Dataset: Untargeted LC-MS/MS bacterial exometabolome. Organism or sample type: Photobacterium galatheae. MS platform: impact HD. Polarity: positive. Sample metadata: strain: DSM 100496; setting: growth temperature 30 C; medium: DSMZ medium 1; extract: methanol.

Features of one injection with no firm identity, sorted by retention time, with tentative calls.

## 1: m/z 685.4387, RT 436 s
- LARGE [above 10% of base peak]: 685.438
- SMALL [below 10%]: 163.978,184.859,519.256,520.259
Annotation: Tentative composition C42H63NaO4P+. This ion alone may not settle the call.

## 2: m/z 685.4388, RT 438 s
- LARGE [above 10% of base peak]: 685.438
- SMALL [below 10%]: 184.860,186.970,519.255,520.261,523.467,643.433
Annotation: Tentative composition C42H63NaO4P+. This ion alone may not settle the call.

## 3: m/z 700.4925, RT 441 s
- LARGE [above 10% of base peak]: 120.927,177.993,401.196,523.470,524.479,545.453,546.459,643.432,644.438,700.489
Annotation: C36H72NNaO8P+; most likely C36H72NO8P as [M+Na]+. No structure assigned. Likely class: Glycerophospholipids.
Candidates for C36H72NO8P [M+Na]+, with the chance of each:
  CCCCCCCCCCCCCCC(=O)OCC(COP(=O)(O)OCCNC)OC(=O)CCCCCCCCCCCCCC, p=0.30
  CCCCCCCCCCCCCCCC(=O)OC(COC(=O)CCCCCCCCCCCCC)COP(=O)(O)OCCNC, p=0.06
  CCCCCCCCCCCCCCCC(=O)OCC(COP(=O)(O)OCCNC)OC(=O)CCCCCCCCCCCCC, p=0.06
  CCCCCCCCCCCCCCC(=O)OCC(COP(=O)(O)OCCCN)OC(=O)CCCCCCCCCCCCCC, p=0.03
  something else, p=0.55
Fragment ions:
  643.432 = C33H65NaO8P+ loss of C3H7N

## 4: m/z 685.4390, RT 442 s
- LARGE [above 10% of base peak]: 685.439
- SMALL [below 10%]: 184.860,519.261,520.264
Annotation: Tentatively Tris(2,4-di-tert-butylphenyl)phosphate, CC(C)(C)c1ccc(OP(=O)(Oc2ccc(C(C)(C)C)cc2C(C)(C)C)Oc2ccc(C(C)(C)C)cc2C(C)(C)C)c(C(C)(C)C)c1 (C42H63O4P, [M+Na]+). This ion alone may not settle the call.
Fragment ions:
  519.261 = C30H41NaO4P+ loss of C12H22
  685.439 = precursor

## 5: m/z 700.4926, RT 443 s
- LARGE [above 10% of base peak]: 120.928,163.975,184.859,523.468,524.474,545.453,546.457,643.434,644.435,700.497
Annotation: C36H72NNaO8P+; most likely C36H72NO8P as [M+Na]+. No structure assigned.
Candidates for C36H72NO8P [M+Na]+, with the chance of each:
  CCCCCCCCCCCCCCC(=O)OCC(COP(=O)(O)OCCNC)OC(=O)CCCCCCCCCCCCCC, p=0.30
  CCCCCCCCCCCCCCCC(=O)OC(COC(=O)CCCCCCCCCCCCC)COP(=O)(O)OCCNC, p=0.06
  CCCCCCCCCCCCCCCC(=O)OCC(COP(=O)(O)OCCNC)OC(=O)CCCCCCCCCCCCC, p=0.06
  CCCCCCCCCCCCCCC(=O)OCC(COP(=O)(O)OCCCN)OC(=O)CCCCCCCCCCCCCC, p=0.03
  something else, p=0.55
Fragment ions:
  163.975 = C3H3NO5P+
  643.434 = C33H65NaO8P+ loss of C3H7N
  700.497 = precursor

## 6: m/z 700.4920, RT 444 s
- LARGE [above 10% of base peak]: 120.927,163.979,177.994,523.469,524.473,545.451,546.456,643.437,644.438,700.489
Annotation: C36H72NNaO8P+; most likely C36H72NO8P as [M+Na]+. No structure assigned.
Candidates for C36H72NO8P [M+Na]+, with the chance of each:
  CCCCCCCCCCCCCCC(=O)OCC(COP(=O)(O)OCCNC)OC(=O)CCCCCCCCCCCCCC, p=0.30
  CCCCCCCCCCCCCCCC(=O)OC(COC(=O)CCCCCCCCCCCCC)COP(=O)(O)OCCNC, p=0.06
  CCCCCCCCCCCCCCCC(=O)OCC(COP(=O)(O)OCCNC)OC(=O)CCCCCCCCCCCCC, p=0.06
  CCCCCCCCCCCCCCC(=O)OCC(COP(=O)(O)OCCCN)OC(=O)CCCCCCCCCCCCCC, p=0.03
  something else, p=0.55

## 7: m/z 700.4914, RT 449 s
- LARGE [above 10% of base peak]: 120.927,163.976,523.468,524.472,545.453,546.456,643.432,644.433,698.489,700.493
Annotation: C36H72NNaO8P+; most likely C36H72NO8P as [M+Na]+. No structure assigned.
Candidates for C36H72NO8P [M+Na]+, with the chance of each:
  CCCCCCCCCCCCCCC(=O)OCC(COP(=O)(O)OCCNC)OC(=O)CCCCCCCCCCCCCC, p=0.30
  CCCCCCCCCCCCCCCC(=O)OC(COC(=O)CCCCCCCCCCCCC)COP(=O)(O)OCCNC, p=0.06
  CCCCCCCCCCCCCCCC(=O)OCC(COP(=O)(O)OCCNC)OC(=O)CCCCCCCCCCCCC, p=0.06
  CCCCCCCCCCCCCCC(=O)OCC(COP(=O)(O)OCCCN)OC(=O)CCCCCCCCCCCCCC, p=0.03
  something else, p=0.55
Fragment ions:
  643.432 = C33H65NaO8P+ loss of C3H7N
  700.493 = precursor

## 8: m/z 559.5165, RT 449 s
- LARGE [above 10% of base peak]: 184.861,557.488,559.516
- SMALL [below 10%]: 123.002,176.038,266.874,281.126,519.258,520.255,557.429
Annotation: Reads as inorganic or metal-containing ion. A better scan would help confirm this.

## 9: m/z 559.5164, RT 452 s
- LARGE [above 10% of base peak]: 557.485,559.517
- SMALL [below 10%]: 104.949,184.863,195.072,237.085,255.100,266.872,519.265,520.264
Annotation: Reads as inorganic or metal-containing ion. A better scan would help confirm this.

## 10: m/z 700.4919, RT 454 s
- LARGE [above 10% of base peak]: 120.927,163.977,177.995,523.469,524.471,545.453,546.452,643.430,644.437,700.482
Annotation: C36H72NNaO8P+; most likely C36H72NO8P as [M+Na]+. No structure assigned. Likely class: Glycerophospholipids.
Candidates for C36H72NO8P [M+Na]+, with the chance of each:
  CCCCCCCCCCCCCCC(=O)OCC(COP(=O)(O)OCCNC)OC(=O)CCCCCCCCCCCCCC, p=0.30
  CCCCCCCCCCCCCCCC(=O)OC(COC(=O)CCCCCCCCCCCCC)COP(=O)(O)OCCNC, p=0.06
  CCCCCCCCCCCCCCCC(=O)OCC(COP(=O)(O)OCCNC)OC(=O)CCCCCCCCCCCCC, p=0.06
  CCCCCCCCCCCCCCC(=O)OCC(COP(=O)(O)OCCCN)OC(=O)CCCCCCCCCCCCCC, p=0.03
  something else, p=0.55
Fragment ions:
  643.430 = C33H65NaO8P+ loss of C3H7N
  700.482 = precursor

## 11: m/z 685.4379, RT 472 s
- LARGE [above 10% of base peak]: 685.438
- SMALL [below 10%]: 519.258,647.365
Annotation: Tentative composition C42H63NaO4P+. This ion alone may not settle the call.

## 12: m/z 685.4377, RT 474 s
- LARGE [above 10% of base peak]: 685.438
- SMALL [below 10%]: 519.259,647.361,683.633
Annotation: Tentative composition C42H63NaO4P+. This ion alone may not settle the call.

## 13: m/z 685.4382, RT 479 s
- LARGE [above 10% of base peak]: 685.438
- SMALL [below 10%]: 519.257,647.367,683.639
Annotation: Tentative composition C42H63NaO4P+. This ion alone may not settle the call.

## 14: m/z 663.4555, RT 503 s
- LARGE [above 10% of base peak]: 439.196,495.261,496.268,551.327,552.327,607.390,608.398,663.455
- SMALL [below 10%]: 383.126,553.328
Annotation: Likely Tris(2,4-di-tert-butylphenyl)phosphate, CC(C)(C)c1ccc(OP(=O)(Oc2ccc(C(C)(C)C)cc2C(C)(C)C)Oc2ccc(C(C)(C)C)cc2C(C)(C)C)c(C(C)(C)C)c1 (C42H63O4P, [M+H]+). Some main peaks are unassigned, so the spectrum may be mixed.

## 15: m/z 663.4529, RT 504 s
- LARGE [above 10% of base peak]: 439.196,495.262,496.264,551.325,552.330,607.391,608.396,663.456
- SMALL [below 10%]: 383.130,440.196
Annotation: Likely Tris(2,4-di-tert-butylphenyl)phosphate, CC(C)(C)c1ccc(OP(=O)(Oc2ccc(C(C)(C)C)cc2C(C)(C)C)Oc2ccc(C(C)(C)C)cc2C(C)(C)C)c(C(C)(C)C)c1 (C42H63O4P, [M+H]+).
Candidates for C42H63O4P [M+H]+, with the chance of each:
  Tris(2,4-di-tert-butylphenyl)phosphate, CC(C)(C)c1ccc(OP(=O)(Oc2ccc(C(C)(C)C)cc2C(C)(C)C)Oc2ccc(C(C)(C)C)cc2C(C)(C)C)c(C(C)(C)C)c1, p=0.83
  something else, p=0.17
Fragment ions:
  495.262 = C30H40O4P+ loss of C12H24
  551.325 = C34H48O4P+ loss of C8H16
  607.391 = C38H56O4P+ loss of C4H8
  663.456 = precursor

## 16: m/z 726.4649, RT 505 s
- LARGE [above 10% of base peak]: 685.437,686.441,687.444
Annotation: Formula candidates: C35H68NO14+ (score 0.09, explains 95%). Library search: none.

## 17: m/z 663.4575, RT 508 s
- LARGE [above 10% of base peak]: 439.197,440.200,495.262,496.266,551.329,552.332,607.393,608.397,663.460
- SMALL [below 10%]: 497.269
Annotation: Likely Tris(2,4-di-tert-butylphenyl)phosphate, CC(C)(C)c1ccc(OP(=O)(Oc2ccc(C(C)(C)C)cc2C(C)(C)C)Oc2ccc(C(C)(C)C)cc2C(C)(C)C)c(C(C)(C)C)c1 (C42H63O4P, [M+H]+).
Candidates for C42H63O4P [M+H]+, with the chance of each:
  Tris(2,4-di-tert-butylphenyl)phosphate, CC(C)(C)c1ccc(OP(=O)(Oc2ccc(C(C)(C)C)cc2C(C)(C)C)Oc2ccc(C(C)(C)C)cc2C(C)(C)C)c(C(C)(C)C)c1, p=0.84
  something else, p=0.16
Fragment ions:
  495.262 = C30H40O4P+ loss of C12H24
  551.329 = C34H48O4P+ loss of C8H16
  607.393 = C38H56O4P+ loss of C4H8
  663.460 = precursor

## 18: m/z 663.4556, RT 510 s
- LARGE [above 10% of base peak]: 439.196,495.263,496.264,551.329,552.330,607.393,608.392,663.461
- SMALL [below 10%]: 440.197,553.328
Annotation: Likely Tris(2,4-di-tert-butylphenyl)phosphate, CC(C)(C)c1ccc(OP(=O)(Oc2ccc(C(C)(C)C)cc2C(C)(C)C)Oc2ccc(C(C)(C)C)cc2C(C)(C)C)c(C(C)(C)C)c1 (C42H63O4P, [M+H]+).
Candidates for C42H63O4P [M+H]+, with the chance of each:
  Tris(2,4-di-tert-butylphenyl)phosphate, CC(C)(C)c1ccc(OP(=O)(Oc2ccc(C(C)(C)C)cc2C(C)(C)C)Oc2ccc(C(C)(C)C)cc2C(C)(C)C)c(C(C)(C)C)c1, p=0.84
  something else, p=0.16
Fragment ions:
  495.263 = C30H40O4P+ loss of C12H24
  551.329 = C34H48O4P+ loss of C8H16
  607.393 = C38H56O4P+ loss of C4H8
  663.461 = precursor

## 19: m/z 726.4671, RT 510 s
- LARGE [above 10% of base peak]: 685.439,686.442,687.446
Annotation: Formula candidates: C35H68NO14+ (score 0.09, explains 95%). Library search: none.

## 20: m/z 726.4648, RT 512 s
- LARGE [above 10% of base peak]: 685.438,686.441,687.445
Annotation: Formula candidates: C35H68NO14+ (score 0.09, explains 95%). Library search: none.

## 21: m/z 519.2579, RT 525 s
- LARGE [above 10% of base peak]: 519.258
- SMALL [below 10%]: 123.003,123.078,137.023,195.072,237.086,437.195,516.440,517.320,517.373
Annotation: Tentative composition C27H34F3N4O3+.
Fragment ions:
  137.023 = C7H5O3+
  195.072 = C10H9F2N2+
  237.086 = C9H12F3N2O2+
  437.195 = C25H24F3N4+ loss of C2H10O3
  519.258 = precursor

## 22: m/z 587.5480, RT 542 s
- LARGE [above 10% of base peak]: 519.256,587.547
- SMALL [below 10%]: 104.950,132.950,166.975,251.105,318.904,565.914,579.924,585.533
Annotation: Reads as inorganic or metal-containing ion. A better scan would help confirm this.

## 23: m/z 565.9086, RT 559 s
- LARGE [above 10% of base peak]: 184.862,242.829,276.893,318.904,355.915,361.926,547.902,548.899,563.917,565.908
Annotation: Reads as inorganic or metal-containing ion.

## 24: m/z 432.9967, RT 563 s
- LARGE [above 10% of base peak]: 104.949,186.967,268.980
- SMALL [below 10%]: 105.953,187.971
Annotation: Reads as inorganic or metal-containing ion.

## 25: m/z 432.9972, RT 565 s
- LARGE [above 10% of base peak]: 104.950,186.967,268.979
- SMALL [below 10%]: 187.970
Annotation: Reads as inorganic or metal-containing ion.

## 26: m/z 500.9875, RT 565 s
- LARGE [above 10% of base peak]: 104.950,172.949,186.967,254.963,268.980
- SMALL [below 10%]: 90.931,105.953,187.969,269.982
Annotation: Reads as inorganic or metal-containing ion.

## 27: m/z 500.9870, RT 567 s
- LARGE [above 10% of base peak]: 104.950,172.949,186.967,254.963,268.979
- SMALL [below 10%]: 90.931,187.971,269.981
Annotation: Reads as inorganic or metal-containing ion.

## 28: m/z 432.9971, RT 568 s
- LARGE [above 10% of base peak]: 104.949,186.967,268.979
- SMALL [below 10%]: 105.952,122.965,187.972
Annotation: Reads as inorganic or metal-containing ion.

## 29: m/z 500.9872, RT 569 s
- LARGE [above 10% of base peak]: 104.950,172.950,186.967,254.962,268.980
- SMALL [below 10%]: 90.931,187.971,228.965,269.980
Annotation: Reads as inorganic or metal-containing ion.

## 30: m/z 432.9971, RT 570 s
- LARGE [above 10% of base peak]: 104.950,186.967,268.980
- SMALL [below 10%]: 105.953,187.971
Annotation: Reads as inorganic or metal-containing ion.

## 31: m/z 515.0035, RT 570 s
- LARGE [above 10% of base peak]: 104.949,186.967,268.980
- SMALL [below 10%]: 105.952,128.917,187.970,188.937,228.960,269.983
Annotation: Reads as inorganic or metal-containing ion.

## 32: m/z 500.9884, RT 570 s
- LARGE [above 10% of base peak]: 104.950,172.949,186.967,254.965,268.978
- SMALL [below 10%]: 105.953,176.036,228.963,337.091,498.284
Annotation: Reads as inorganic or metal-containing ion.

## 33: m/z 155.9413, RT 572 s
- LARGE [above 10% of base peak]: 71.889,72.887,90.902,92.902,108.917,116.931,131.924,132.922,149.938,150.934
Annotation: Reads as inorganic or metal-containing ion.

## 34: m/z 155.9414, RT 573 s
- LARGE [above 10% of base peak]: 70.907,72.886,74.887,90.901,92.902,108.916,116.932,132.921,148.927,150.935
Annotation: Reads as inorganic or metal-containing ion.
